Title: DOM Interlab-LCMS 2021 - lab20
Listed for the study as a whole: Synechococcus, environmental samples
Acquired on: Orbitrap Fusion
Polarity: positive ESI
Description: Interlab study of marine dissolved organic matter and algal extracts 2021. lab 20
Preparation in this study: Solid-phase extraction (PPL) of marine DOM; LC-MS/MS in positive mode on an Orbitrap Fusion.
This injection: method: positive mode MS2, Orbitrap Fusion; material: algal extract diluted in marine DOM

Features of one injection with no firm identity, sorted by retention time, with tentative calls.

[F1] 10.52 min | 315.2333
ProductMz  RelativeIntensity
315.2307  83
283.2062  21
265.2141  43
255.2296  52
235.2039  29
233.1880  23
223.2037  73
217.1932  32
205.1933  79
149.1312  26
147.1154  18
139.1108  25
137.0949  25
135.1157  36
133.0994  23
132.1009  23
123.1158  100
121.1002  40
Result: Ion C18H35O2S+, likely [M+H]+ of C18H34O2S; structure open. A better scan would help confirm this. Estimated probability 0.76.
Assigned peaks: m/z 315.2307 C18H35O2S+ (precursor); m/z 283.2062 C17H31OS+; m/z 265.2141 C17H29O2+; m/z 255.2296 C16H31O2+; m/z 235.2039 C16H27O+; m/z 233.1880 C16H25O+; m/z 223.2037 C15H27O+; m/z 217.1932 C16H25+; m/z 205.1933 C15H25+; m/z 149.1312 C11H17+; m/z 147.1154 C11H15+; m/z 139.1108 C9H15O+; m/z 137.0949 C9H13O+; m/z 135.1157 C10H15+; m/z 133.0994 C10H13+; m/z 123.1158 C9H15+; m/z 121.1002 C9H13+

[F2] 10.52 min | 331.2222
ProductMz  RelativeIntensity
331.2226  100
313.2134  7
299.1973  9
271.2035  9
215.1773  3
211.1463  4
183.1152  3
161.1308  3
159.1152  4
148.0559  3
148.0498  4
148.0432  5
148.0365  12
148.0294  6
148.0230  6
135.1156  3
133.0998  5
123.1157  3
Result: Tentative composition C21H31O3+. Estimated probability 0.69.
Assigned peaks: m/z 331.2226 C21H31O3+ (precursor); m/z 313.2134 C21H29O2+; m/z 299.1973 C20H27O2+; m/z 271.2035 C19H27O+; m/z 215.1773 C16H23+; m/z 211.1463 C16H19+; m/z 183.1152 C14H15+; m/z 161.1308 C12H17+; m/z 159.1152 C12H15+; m/z 148.0498 C9H8O2+•; m/z 135.1156 C10H15+; m/z 133.0998 C10H13+; m/z 123.1157 C9H15+

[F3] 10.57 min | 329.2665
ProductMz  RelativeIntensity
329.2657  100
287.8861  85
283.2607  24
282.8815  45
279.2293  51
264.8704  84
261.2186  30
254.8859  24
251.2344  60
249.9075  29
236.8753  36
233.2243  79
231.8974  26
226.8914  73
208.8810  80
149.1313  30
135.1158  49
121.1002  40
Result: Tentative composition C19H37O4+.

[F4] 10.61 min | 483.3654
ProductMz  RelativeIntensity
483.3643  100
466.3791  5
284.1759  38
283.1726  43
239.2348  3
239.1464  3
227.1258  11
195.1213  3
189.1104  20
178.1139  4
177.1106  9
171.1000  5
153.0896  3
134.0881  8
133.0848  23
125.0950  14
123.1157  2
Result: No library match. No confident formula. Low-mass fragments fit 171.1000 C9H15O3+, 133.0848 C6H13O3+, 125.0950 C8H13O+. Often a marker: 133.0848 (polyethylene glycol unit); isomers are possible.

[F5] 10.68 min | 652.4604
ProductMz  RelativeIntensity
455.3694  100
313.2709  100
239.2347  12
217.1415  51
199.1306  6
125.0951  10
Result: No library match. No confident formula. Low-mass fragments fit 125.0951 C8H13O+.

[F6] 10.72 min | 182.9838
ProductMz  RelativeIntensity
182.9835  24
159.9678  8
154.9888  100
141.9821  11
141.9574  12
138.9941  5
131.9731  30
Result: Reads as inorganic or metal-containing ion. Estimated probability 0.80.

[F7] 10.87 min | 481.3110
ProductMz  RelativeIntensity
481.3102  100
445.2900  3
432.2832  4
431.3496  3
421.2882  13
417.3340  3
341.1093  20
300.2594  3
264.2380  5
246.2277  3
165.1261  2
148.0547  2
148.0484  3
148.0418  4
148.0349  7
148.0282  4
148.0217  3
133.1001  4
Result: Tentative composition C25H46NaO7+. A better scan would help confirm this.

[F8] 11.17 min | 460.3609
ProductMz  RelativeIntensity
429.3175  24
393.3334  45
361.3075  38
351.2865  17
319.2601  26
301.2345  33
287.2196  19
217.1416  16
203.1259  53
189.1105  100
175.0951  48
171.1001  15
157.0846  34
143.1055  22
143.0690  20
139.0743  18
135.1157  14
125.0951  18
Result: Ion C25H50NO6+, likely [M+NH4]+ of C25H46O6; structure open. A better scan would help confirm this. Estimated probability 0.85.
Assigned peaks: m/z 429.3175 C24H45O6+; m/z 361.3075 C24H41O2+; m/z 351.2865 C22H39O3+; m/z 301.2345 C17H33O4+; m/z 287.2196 C16H31O4+; m/z 217.1416 C11H21O4+; m/z 203.1259 C10H19O4+; m/z 189.1105 C9H17O4+; m/z 175.0951 C8H15O4+; m/z 171.1001 C9H15O3+; m/z 157.0846 C8H13O3+; m/z 143.1055 C8H15O2+; m/z 143.0690 C7H11O3+; m/z 139.0743 C8H11O2+; m/z 135.1157 C10H15+; m/z 125.0951 C8H13O+

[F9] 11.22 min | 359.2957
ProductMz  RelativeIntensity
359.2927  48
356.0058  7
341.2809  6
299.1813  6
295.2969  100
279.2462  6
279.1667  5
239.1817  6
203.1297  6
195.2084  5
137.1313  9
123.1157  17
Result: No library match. No confident formula. Low-mass fragments fit 137.1313 C10H17+, 123.1157 C9H15+.

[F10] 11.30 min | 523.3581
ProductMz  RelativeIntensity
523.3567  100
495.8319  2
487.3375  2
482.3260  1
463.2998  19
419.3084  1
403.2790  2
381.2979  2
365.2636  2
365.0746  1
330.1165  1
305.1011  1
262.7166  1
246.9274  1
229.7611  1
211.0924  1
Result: Tentative composition C28H52NaO7+. This ion alone may not settle the call. Estimated probability 0.53.
Assigned peaks: m/z 523.3567 C28H52NaO7+ (precursor); m/z 463.2998 C25H44NaO6+; m/z 419.3084 C24H44NaO4+; m/z 403.2790 C23H40NaO4+; m/z 381.2979 C23H41O4+; m/z 365.2636 C20H38NaO4+; m/z 211.0924 C9H16NaO4+

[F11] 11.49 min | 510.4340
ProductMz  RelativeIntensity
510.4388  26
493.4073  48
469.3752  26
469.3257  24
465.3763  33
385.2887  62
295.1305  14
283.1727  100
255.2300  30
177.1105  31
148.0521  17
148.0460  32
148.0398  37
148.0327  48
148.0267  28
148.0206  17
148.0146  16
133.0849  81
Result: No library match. No confident formula. Losses from the precursor: NH3 to 493.4073, C2H7N to 465.3763. Low-mass fragments fit 133.0849 C6H13O3+. Often a marker: 133.0849 (polyethylene glycol unit); isomers are possible.

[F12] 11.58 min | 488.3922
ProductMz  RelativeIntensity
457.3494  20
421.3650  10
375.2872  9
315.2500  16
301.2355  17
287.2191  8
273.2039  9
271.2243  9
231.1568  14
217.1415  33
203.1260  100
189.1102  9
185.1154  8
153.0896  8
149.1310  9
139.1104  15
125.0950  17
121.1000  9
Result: Ion C27H54NO6+, likely [M+NH4]+ of C27H50O6; structure open. Estimated probability 0.88.
Assigned peaks: m/z 457.3494 C26H49O6+; m/z 375.2872 C24H39O3+; m/z 315.2500 C18H35O4+; m/z 301.2355 C17H33O4+; m/z 287.2191 C16H31O4+; m/z 273.2039 C15H29O4+; m/z 271.2243 C16H31O3+; m/z 231.1568 C12H23O4+; m/z 217.1415 C11H21O4+; m/z 203.1260 C10H19O4+; m/z 189.1102 C9H17O4+; m/z 185.1154 C10H17O3+; m/z 153.0896 C9H13O2+; m/z 149.1310 C11H17+; m/z 139.1104 C9H15O+; m/z 125.0950 C8H13O+; m/z 121.1000 C9H13+

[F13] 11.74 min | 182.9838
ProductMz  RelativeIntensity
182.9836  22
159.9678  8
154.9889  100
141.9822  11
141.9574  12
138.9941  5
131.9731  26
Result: Reads as inorganic or metal-containing ion. A better scan would help confirm this. Estimated probability 0.78.

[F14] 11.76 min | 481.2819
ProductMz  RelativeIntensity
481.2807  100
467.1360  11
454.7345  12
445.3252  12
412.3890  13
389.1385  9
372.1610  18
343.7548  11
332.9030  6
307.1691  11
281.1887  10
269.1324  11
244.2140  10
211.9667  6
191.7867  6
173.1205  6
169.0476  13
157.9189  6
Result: Tentative composition C28H43NaO3P+. This ion alone may not settle the call.

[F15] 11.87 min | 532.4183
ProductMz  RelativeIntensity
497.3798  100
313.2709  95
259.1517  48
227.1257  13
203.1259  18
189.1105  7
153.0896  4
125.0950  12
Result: Ion C29H58NO7+, likely [M+NH4]+ of C29H54O7; structure open. Class: Glycerolipids. Estimated probability 0.97.
Assigned peaks: m/z 497.3798 C29H53O6+; m/z 313.2709 C19H37O3+; m/z 259.1517 C13H23O5+; m/z 227.1257 C12H19O4+; m/z 203.1259 C10H19O4+; m/z 189.1105 C9H17O4+; m/z 153.0896 C9H13O2+; m/z 125.0950 C8H13O+
Ranked candidates for C29H54O7 [M+NH4]+: CCCCCCCCCCCCCCCC(=O)OCC(CO)OC(=O)CCCCCCCC(=O)OC (in silico): 0.05; CCCCCCCCCCCCCCCC(=O)OC(CO)COC(=O)CCCCCCCC(=O)OC (in silico): 0.05; other: 0.90
